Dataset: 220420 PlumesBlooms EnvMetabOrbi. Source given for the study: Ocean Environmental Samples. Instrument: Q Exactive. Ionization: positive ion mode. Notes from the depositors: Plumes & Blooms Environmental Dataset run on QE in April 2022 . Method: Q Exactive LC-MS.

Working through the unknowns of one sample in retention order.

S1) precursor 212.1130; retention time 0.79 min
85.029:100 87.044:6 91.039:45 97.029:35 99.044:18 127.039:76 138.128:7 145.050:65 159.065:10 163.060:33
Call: Fragment formulas: 127.039 C6H7O3+, 85.029 C4H5O2+. Tentatively Methyl beta-galactoside, COC1OC(CO)C(O)C(O)C1O or a related isomer (C7H14O6, [M+NH4]+). Likely class: Organooxygen compounds.
Possible structures for C7H14O6 [M+NH4]+ (probability): Methyl beta-galactoside, COC1OC(CO)C(O)C(O)C1O (51%) | 1-(5-hydroxy-4-methoxy-1,3-dioxan-2-yl)ethane-1,2-diol, COC1OC(C(O)CO)OCC1O (11%) | none of these (38%)

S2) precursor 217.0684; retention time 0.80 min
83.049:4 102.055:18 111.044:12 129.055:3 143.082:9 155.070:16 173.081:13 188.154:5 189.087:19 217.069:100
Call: Ion formula C7H14NaO6+; adduct and structure open. This scan alone may not settle the call.

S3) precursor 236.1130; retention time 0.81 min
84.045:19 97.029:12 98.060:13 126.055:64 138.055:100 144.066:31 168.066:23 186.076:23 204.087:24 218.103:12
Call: Neutral losses: H2O to 218.103, CH4O to 204.087. [M+H]+ of C9H17NO6; probably Methyl 2-acetamido-2-deoxy-glucopyranoside, COC1OC(CO)C(O)C(O)C1NC(C)=O or a near isomer.

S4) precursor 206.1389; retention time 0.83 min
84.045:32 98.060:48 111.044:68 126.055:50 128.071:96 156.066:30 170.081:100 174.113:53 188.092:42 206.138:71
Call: Neutral losses: CH4O to 174.113. Ion formula C9H20NO4+; adduct and structure open.

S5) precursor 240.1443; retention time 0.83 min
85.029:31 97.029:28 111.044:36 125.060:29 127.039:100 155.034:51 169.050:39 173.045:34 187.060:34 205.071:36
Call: Ion formula C9H22NO6+; adduct and structure open. This scan alone may not settle the call.

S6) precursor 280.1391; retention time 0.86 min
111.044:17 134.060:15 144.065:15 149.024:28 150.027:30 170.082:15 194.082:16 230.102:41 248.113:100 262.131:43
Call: Neutral losses: CH4O to 248.113. Best ion formula, uncertain: C11H22NO7+. This scan alone may not settle the call.
Possible structures for C11H21NO7 [M+H]+ (probability): COC1OC(C)C(NC(=O)C(O)CCO)C(O)C1O (28%) | COC1C(O)OC(C)C(NC(=O)C(O)CCO)C1O (3%) | COC1OC(C)C(NC(=O)C(O)CO)C(O)C1OC (3%) | none of these (66%)

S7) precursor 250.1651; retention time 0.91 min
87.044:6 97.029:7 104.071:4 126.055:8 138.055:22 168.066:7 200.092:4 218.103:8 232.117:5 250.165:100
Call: Best ion formula, uncertain: C11H24NO5+. Another ion of the same compound would help confirm this.

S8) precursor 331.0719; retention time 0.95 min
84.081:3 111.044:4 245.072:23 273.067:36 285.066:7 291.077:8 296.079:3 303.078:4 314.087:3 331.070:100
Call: Probably not a sample metabolite as such: iron adduct ion, FeC12H21NO6+. This scan alone may not settle the call.

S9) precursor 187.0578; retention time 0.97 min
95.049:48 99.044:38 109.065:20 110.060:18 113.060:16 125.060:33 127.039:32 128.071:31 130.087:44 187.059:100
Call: Fragments with one fitting formula: 110.060 C6H8NO+.

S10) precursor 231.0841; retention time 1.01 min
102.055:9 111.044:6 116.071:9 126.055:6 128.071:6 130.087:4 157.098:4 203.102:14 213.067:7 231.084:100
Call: Fragments with one fitting formula: 157.098 C7H13N2O2+, 128.071 C6H10NO2+, 126.055 C6H8NO2+, 102.055 C4H8NO2+.

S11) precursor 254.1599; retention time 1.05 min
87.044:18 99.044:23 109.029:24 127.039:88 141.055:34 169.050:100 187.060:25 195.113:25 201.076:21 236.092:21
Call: Best ion formula, uncertain: C10H24NO6+. The call may need more than this one scan.

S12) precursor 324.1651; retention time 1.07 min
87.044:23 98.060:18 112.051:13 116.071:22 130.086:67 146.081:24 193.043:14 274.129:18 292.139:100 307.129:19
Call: Neutral losses: CH4O to 292.139. Likely formula C13H25NO8 ([M+H]+, ion C13H26NO8+). This scan alone may not settle the call.

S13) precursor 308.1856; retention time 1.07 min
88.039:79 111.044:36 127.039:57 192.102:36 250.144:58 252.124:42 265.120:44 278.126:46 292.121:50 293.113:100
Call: Neutral losses: C4H8 to 252.124. Ion formula C17H26NO4+; adduct and structure open. This scan alone may not settle the call.

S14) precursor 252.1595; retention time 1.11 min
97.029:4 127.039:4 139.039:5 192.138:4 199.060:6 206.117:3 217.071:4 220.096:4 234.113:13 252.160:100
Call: Neutral losses: C2H6O to 206.117, C2H4O2 to 192.138. Ion formula C14H22NO3+; adduct and structure open.

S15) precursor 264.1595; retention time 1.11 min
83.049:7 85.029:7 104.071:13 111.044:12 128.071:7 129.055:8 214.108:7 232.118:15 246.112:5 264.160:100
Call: Fragments: 111.044 C6H7O2+, 104.071 C4H10NO2+. Ion formula C15H22NO3+; adduct and structure open.

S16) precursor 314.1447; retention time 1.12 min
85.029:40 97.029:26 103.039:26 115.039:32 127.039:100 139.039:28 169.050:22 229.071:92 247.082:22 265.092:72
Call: Tentatively COC(=O)C1(OC)CC(O)C(O)C(C(O)C(O)CO)O1 or a related isomer (C11H20O9, [M+NH4]+).
Possible structures for C11H20O9 [M+NH4]+ (probability): COC(=O)C1(OC)CC(O)C(O)C(C(O)C(O)CO)O1 (20%) | none of these (80%)

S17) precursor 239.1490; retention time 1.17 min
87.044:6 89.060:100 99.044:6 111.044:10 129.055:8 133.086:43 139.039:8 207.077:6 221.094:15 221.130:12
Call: Fragments with one fitting formula: 133.086 C6H13O3+, 89.060 C4H9O2+. Candidate ion formulas, none certain: C10H23O6+, score 0.36.

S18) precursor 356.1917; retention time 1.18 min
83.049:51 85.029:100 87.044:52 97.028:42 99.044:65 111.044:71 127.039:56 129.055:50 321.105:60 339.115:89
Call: Likely formula C14H26O9 ([M+NH4]+, ion C14H30NO9+).

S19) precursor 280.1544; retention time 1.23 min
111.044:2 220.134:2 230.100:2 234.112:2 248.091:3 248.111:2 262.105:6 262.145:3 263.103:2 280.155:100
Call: Neutral losses: H2O to 262.145, C2H6O to 234.112, C2H4O2 to 220.134. Best ion formula, uncertain: C15H22NO4+.

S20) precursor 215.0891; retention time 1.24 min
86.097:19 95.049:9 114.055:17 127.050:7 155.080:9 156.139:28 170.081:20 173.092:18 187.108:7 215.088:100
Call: Fragments with one fitting formula: 173.092 C7H13N2O3+, 170.081 C8H12NO3+.

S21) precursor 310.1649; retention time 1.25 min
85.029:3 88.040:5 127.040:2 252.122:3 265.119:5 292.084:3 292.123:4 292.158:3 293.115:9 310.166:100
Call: Best ion formula, uncertain: C16H24NO5+. This scan alone may not settle the call.

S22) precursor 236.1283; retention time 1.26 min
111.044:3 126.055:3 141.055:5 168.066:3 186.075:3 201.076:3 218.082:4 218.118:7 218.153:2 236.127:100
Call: Neutral losses: H2O to 218.118, C5H8 to 168.066. Fragments with one fitting formula: 168.066 C8H10NO3+, 141.055 C7H9O3+, 126.055 C6H8NO2+, 111.044 C6H7O2+.

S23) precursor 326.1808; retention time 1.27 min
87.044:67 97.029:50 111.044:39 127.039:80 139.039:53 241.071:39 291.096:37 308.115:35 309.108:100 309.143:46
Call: Fragments with one fitting formula: 111.044 C6H7O2+, 97.029 C5H5O2+, 87.044 C4H7O2+.

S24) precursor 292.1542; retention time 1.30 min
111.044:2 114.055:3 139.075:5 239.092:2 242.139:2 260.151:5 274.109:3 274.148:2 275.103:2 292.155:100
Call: Ion formula C16H22NO4+; adduct and structure open. This scan alone may not settle the call.

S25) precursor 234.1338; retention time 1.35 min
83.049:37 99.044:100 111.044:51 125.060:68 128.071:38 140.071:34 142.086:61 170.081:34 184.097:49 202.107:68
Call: Neutral losses: CH4O to 202.107. Peaks explained: 202.107 C9H16NO4+, 184.097 C9H14NO3+, 142.086 C7H12NO2+, 125.060 C7H9O2+, 111.044 C6H7O2+, 99.044 C5H7O2+. Tentatively N-(4-hydroxy-2,5-dimethoxy-6-methyloxan-3-yl)acetamide, COC1OC(C)C(OC)C(O)C1NC(C)=O or a related isomer (C10H19NO5, [M+H]+).

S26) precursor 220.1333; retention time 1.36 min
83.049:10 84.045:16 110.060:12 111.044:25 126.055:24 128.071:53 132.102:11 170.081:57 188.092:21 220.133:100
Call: Likely formula C13H17NO2 ([M+H]+, ion C13H18NO2+).

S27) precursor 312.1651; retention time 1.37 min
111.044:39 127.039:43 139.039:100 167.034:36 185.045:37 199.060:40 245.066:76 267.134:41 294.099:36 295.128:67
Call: Best ion formula, uncertain: C12H26NO8+. Another ion of the same compound would help confirm this.

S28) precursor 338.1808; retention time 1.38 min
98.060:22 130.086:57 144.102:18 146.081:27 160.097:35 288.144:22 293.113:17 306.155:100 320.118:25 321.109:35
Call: Neutral losses: CH4O to 306.155. Likely formula C14H27NO8 ([M+H]+, ion C14H28NO8+).

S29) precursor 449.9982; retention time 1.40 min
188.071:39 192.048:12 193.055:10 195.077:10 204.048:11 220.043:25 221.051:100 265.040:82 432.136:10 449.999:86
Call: Candidate ion formulas, none certain: C18H13ClN3O5S2+, score 0.12.

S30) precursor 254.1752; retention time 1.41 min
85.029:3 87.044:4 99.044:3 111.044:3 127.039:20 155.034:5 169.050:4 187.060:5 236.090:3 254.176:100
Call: Best ion formula, uncertain: C14H24NO3+.

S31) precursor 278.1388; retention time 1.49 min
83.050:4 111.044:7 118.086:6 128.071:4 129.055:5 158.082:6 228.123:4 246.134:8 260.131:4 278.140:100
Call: Ion formula C15H20NO4+; adduct and structure open.

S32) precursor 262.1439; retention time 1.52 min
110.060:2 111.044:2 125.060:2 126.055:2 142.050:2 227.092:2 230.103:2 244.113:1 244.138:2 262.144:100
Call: Best ion formula, uncertain: C15H20NO3+. This scan alone may not settle the call.

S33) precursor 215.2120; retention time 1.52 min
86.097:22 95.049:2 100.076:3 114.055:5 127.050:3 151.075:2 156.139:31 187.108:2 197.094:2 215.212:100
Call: Neutral losses: C3H9N to 156.139. Main product ions: 156.139 C9H18NO+, 86.097 C5H12N+. Likely formula C12H26N2O ([M+H]+, ion C12H27N2O+).

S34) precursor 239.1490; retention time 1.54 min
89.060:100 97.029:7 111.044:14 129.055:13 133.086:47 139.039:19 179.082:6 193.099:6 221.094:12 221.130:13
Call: Fragments with one fitting formula: 133.086 C6H13O3+, 89.060 C4H9O2+. Candidate ion formulas, none certain: C10H23O6+, score 0.56. If right, neutral C10H22O6, [M+H]+.
